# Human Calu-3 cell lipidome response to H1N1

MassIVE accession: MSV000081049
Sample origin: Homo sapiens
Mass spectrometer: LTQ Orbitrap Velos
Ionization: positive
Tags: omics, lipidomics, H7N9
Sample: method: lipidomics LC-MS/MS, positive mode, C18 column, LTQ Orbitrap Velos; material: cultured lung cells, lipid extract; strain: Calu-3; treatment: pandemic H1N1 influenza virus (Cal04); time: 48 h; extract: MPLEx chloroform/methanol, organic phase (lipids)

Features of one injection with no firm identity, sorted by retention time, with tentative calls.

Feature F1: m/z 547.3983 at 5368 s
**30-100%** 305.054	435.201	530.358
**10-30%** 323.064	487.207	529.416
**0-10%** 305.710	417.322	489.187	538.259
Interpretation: Best ion formula, uncertain: C33H55O6+. A better scan would help confirm this. Some main peaks are unassigned, so the spectrum may be mixed.

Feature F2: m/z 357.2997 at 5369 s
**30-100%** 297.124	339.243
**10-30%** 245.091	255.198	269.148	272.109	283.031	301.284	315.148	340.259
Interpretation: Best ion formula, uncertain: C21H41O4+. A better scan would help confirm this.

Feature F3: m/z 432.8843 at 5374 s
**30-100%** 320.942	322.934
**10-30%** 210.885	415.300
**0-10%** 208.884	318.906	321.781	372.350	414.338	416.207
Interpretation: Reads as inorganic or metal-containing ion. A better scan would help confirm this.

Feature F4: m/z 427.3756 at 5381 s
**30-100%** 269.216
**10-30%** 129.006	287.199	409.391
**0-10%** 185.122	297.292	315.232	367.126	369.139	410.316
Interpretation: The ion is C26H51O4+. A better scan would help confirm this. Some main peaks are unassigned, so the spectrum may be mixed.

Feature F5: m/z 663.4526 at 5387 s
**30-100%** 495.265 [C30H40O4P+]	551.328 [C34H48O4P+]
**10-30%** 439.203 [C26H32O4P+]	607.390 [C38H56O4P+ loss of C4H8]
**0-10%** 663.452 [C42H64O4P+ precursor]
Interpretation: Likely Tris(2,4-di-tert-butylphenyl)phosphate, CC(C)(C)c1ccc(OP(=O)(Oc2ccc(C(C)(C)C)cc2C(C)(C)C)Oc2ccc(C(C)(C)C)cc2C(C)(C)C)c(C(C)(C)C)c1 (C42H63O4P, [M+H]+).
Structure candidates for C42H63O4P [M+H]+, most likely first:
  80% Tris(2,4-di-tert-butylphenyl)phosphate, CC(C)(C)c1ccc(OP(=O)(Oc2ccc(C(C)(C)C)cc2C(C)(C)C)Oc2ccc(C(C)(C)C)cc2C(C)(C)C)c(C(C)(C)C)c1
  4% tris(3,5-ditert-butylphenyl) phosphate, CC(C)(C)c1cc(OP(=O)(Oc2cc(C(C)(C)C)cc(C(C)(C)C)c2)Oc2cc(C(C)(C)C)cc(C(C)(C)C)c2)cc(C(C)(C)C)c1
  16% none of these

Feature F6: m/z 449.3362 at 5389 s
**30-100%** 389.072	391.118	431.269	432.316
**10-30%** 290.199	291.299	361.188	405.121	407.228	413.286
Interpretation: Best ion formula, uncertain: C26H45N2O4+. A better scan would help confirm this.

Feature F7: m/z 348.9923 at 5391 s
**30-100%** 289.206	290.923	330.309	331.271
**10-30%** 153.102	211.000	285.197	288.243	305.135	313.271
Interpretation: Reads as inorganic or metal-containing ion. A better scan would help confirm this.

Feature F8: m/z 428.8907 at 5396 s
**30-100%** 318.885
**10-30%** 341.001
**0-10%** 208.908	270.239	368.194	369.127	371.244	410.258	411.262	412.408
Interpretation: The ion is C9H16Cl6O4P+. A better scan would help confirm this.

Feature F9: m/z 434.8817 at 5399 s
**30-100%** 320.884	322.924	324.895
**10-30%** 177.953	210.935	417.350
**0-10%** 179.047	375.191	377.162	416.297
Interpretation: Reads as inorganic or metal-containing ion. A better scan would help confirm this.
